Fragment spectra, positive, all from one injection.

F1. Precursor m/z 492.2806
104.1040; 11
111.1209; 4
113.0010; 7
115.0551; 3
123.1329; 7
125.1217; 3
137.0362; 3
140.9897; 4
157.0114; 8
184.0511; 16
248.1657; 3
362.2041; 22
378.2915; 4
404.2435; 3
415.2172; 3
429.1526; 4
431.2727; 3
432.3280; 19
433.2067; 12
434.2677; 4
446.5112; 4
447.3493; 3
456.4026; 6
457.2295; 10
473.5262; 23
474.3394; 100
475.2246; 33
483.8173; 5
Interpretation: The ion is C23H42NO10+. A better scan would help confirm this. Elutes at 6.3 min.

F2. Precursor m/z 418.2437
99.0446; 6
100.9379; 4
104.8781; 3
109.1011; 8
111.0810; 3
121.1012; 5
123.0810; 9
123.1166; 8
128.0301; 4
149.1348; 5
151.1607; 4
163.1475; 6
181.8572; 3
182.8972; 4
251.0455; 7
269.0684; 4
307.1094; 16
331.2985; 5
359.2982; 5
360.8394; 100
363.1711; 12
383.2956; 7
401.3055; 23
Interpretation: Low-mass fragments fit 163.1475 C12H19+, 123.1166 C9H15+, 123.0810 C8H11O+, 109.1011 C8H13+, 99.0446 C5H7O2+. Elutes at 6.3 min.

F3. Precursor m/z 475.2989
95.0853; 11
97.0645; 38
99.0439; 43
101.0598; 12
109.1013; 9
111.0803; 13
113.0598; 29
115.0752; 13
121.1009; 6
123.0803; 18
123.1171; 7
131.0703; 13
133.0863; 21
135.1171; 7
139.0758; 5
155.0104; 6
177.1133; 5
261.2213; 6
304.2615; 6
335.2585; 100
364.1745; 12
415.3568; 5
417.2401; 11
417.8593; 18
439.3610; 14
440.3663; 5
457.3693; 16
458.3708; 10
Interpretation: Ranked ion formulas (unconfirmed): C27H43N2O3S+ (score 0.33, explains 74%). Low-mass fragments fit 135.1171 C10H15+, 133.0863 C6H13O3+, 131.0703 C6H11O3+, 123.1171 C9H15+, 121.1009 C9H13+, 113.0598 C6H9O2+, 111.0803 C7H11O+, 109.1013 C8H13+, 101.0598 C5H9O2+, 95.0853 C7H11+. Possible markers: 133.0863 (polyethylene glycol unit). Elutes at 6.3 min.

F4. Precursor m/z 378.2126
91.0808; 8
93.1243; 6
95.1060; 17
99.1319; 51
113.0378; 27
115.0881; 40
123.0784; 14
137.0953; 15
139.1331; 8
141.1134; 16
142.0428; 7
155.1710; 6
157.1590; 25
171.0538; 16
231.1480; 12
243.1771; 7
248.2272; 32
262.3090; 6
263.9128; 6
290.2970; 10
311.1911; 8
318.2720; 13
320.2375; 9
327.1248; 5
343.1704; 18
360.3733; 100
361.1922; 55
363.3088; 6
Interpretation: Low-mass fragments fit 157.1590 C10H21O+, 141.1134 C6H13N4+. Elutes at 6.3 min.

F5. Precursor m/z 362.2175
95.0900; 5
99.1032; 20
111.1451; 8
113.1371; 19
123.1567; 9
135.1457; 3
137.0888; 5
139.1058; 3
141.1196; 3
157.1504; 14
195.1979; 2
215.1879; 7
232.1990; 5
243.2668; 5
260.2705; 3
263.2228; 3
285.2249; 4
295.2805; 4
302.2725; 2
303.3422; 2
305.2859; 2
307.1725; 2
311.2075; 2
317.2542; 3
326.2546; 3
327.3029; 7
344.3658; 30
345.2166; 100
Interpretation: The ion is C17H32NO7+. A better scan would help confirm this. Elutes at 6.3 min.

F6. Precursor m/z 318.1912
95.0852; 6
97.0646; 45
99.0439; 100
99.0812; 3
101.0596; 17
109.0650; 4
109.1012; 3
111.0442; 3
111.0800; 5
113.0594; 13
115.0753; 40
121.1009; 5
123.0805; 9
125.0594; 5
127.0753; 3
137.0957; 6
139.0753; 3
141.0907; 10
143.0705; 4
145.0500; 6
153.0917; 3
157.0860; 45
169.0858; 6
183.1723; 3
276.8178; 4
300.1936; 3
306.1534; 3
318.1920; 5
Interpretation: Ion C15H28NO6+, likely [M+NH4]+ of C15H24O6; structure open. (p = 0.87). Elutes at 6.4 min.
Possible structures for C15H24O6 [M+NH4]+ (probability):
CC=COC1C(C2COC(C)(C)O2)OC2OC(C)(C)OC21 11%
other 89%
Peak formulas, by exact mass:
318.1920 C15H28NO6+ (precursor)
169.0858 C9H13O3+
157.0860 C8H13O3+
145.0500 C6H9O4+
141.0907 C8H13O2+
137.0957 C9H13O+
125.0594 C7H9O2+
123.0805 C8H11O+
121.1009 C9H13+
115.0753 C6H11O2+
113.0594 C6H9O2+
111.0800 C7H11O+
109.0650 C7H9O+
101.0596 C5H9O2+
99.0439 C5H7O2+
97.0646 C6H9O+
95.0852 C7H11+

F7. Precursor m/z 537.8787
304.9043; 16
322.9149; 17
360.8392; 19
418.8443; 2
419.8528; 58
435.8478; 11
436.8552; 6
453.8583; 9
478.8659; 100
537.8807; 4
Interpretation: Likely inorganic or metal-containing ion. (p = 0.80). Elutes at 6.4 min.

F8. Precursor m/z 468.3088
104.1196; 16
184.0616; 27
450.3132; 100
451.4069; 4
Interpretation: The ion is C22H47NO7P+. A better scan would help confirm this. Some main peaks are unassigned, so the spectrum may be mixed. Elutes at 6.4 min.

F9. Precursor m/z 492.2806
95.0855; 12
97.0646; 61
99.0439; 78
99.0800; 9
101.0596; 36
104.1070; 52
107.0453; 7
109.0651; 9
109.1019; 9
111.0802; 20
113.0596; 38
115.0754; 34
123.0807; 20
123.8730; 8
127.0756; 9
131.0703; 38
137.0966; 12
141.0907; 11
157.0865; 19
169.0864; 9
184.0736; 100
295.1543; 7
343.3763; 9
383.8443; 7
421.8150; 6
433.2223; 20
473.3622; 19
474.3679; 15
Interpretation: Low-mass fragments fit 169.0864 C9H13O3+, 157.0865 C8H13O3+, 137.0966 C9H13O+, 131.0703 C6H11O3+, 127.0756 C7H11O2+, 123.0807 C8H11O+, 115.0754 C6H11O2+, 113.0596 C6H9O2+, 109.1019 C8H13+, 109.0651 C7H9O+, 104.1070 C5H14NO+, 101.0596 C5H9O2+, 99.0439 C5H7O2+, 95.0855 C7H11+. Possible markers: 104.1070 (choline). Elutes at 6.4 min.

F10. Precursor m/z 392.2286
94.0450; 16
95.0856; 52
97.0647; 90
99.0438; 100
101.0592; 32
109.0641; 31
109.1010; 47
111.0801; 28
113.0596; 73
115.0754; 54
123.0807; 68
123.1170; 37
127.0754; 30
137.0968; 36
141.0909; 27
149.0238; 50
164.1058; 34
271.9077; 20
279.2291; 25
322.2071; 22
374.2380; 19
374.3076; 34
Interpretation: Tentative composition C18H34NO8+. A better scan would help confirm this. (p = 0.71). Elutes at 6.4 min.
Peak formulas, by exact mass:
149.0238 C8H5O3+
141.0909 C8H13O2+
137.0968 C9H13O+
127.0754 C7H11O2+
123.1170 C9H15+
123.0807 C8H11O+
115.0754 C6H11O2+
113.0596 C6H9O2+
111.0801 C7H11O+
109.1010 C8H13+
109.0641 C7H9O+
101.0592 C5H9O2+
99.0438 C5H7O2+
97.0647 C6H9O+
95.0856 C7H11+

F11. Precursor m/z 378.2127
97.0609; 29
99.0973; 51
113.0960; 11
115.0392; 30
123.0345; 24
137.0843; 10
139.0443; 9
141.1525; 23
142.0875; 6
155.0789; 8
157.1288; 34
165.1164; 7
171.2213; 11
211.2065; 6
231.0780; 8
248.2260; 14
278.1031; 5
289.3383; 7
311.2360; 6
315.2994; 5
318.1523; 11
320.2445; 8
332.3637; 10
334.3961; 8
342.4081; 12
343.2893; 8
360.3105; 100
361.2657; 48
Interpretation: Low-mass fragments fit 115.0392 C5H7O3+, 113.0960 C7H13O+. Elutes at 6.5 min.

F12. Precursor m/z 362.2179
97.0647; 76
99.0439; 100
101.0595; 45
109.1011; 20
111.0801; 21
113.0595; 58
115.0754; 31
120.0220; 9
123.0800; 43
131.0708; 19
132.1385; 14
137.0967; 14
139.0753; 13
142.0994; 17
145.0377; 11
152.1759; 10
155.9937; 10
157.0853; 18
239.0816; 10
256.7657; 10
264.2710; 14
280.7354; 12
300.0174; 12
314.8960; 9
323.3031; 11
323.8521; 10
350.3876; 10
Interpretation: Ion C17H32NO7+, likely [M+NH4]+ of C17H28O7; structure open. (p = 0.77). Elutes at 6.5 min.
Peak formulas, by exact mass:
157.0853 C8H13O3+
139.0753 C8H11O2+
137.0967 C9H13O+
131.0708 C6H11O3+
123.0800 C8H11O+
115.0754 C6H11O2+
113.0595 C6H9O2+
111.0801 C7H11O+
109.1011 C8H13+
101.0595 C5H9O2+
99.0439 C5H7O2+
97.0647 C6H9O+

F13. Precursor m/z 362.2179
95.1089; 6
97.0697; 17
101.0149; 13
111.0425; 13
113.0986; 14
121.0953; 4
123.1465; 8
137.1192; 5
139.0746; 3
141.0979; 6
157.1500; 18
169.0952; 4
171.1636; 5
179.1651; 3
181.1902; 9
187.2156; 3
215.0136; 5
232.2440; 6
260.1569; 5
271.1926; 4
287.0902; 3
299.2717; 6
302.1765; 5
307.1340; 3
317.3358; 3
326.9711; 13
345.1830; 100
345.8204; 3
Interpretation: The ion is C17H32NO7+. A better scan would help confirm this. Elutes at 6.5 min.

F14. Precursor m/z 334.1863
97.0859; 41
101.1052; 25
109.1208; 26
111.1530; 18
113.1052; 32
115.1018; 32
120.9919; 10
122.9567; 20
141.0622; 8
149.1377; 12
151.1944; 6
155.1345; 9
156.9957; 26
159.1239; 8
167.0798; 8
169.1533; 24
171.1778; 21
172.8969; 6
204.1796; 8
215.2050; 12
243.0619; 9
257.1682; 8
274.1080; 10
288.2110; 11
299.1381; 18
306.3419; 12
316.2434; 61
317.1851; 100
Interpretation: Tentative composition C15H28NO7+. A better scan would help confirm this. Elutes at 6.5 min.

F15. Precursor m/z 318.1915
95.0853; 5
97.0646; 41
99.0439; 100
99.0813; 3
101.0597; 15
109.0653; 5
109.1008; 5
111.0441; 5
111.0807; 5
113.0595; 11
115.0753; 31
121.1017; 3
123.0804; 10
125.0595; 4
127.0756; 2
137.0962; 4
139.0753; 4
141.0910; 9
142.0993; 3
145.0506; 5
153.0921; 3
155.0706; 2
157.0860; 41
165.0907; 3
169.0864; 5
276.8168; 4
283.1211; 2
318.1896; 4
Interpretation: Ion C15H28NO6+, likely [M+NH4]+ of C15H24O6; structure open. (p = 0.87). Elutes at 6.5 min.
Possible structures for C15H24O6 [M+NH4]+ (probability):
CC=COC1C(C2COC(C)(C)O2)OC2OC(C)(C)OC21 11%
other 89%
Peak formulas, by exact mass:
318.1896 C15H28NO6+ (precursor)
169.0864 C9H13O3+
157.0860 C8H13O3+
145.0506 C6H9O4+
141.0910 C8H13O2+
137.0962 C9H13O+
125.0595 C7H9O2+
123.0804 C8H11O+
115.0753 C6H11O2+
113.0595 C6H9O2+
111.0807 C7H11O+
111.0441 C6H7O2+
109.1008 C8H13+
109.0653 C7H9O+
101.0597 C5H9O2+
99.0439 C5H7O2+
97.0646 C6H9O+
95.0853 C7H11+

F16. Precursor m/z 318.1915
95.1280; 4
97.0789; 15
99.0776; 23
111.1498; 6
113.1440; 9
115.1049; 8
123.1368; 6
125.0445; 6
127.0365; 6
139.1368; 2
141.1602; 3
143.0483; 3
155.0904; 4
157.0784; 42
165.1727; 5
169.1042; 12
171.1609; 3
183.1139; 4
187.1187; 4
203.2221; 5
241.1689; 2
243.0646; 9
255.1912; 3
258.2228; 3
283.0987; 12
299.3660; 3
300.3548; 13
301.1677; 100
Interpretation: The ion is C15H28NO6+. A better scan would help confirm this. Elutes at 6.6 min.

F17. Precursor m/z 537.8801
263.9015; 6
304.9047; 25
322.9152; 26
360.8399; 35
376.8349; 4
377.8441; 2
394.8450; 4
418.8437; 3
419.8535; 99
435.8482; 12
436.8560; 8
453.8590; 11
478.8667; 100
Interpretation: Likely inorganic or metal-containing ion. (p = 0.80). Elutes at 6.6 min.

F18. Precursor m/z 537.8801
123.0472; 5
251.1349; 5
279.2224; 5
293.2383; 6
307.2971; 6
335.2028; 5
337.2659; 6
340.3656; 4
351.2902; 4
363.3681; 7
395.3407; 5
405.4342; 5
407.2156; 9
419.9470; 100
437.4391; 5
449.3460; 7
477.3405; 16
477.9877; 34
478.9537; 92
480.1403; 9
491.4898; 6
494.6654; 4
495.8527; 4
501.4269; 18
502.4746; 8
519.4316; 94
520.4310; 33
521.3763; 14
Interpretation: Likely inorganic or metal-containing ion. A better scan would help confirm this. (p = 0.78). Elutes at 6.6 min.

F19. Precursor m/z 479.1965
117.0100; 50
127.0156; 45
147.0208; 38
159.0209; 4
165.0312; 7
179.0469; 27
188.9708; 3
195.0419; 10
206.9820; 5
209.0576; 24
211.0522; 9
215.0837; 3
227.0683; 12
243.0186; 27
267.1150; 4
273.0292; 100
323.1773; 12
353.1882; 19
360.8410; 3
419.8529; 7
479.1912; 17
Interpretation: Ion C21H37O8P2+, likely [M+H]+ of C21H36O8P2; structure open. (p = 0.81). Elutes at 6.6 min.
Possible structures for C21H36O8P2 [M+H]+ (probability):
COP(=O)(OC)OCC1(CO)COP(Oc2ccc(C(C)(C)C)cc2C(C)(C)C)OC1 (in silico) 13%
other 87%
Peak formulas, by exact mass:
479.1912 C21H37O8P2+ (precursor)
353.1882 C19H30O4P+
323.1773 C18H28O3P+
273.0292 C7H15O7P2+
243.0186 C6H13O6P2+
211.0522 C10H12O3P+
209.0576 C7H14O5P+
206.9820 C2H9O7P2+
195.0419 C6H12O5P+
179.0469 C6H12O4P+
165.0312 C5H10O4P+
159.0209 C6H8O3P+
147.0208 C5H8O3P+
127.0156 C2H8O4P+

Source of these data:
Species: Homo sapiens
MS platform: LTQ Velos ETD
Material: blood plasma
Method: LC-MS/MS lipidomics positive mode
Clinical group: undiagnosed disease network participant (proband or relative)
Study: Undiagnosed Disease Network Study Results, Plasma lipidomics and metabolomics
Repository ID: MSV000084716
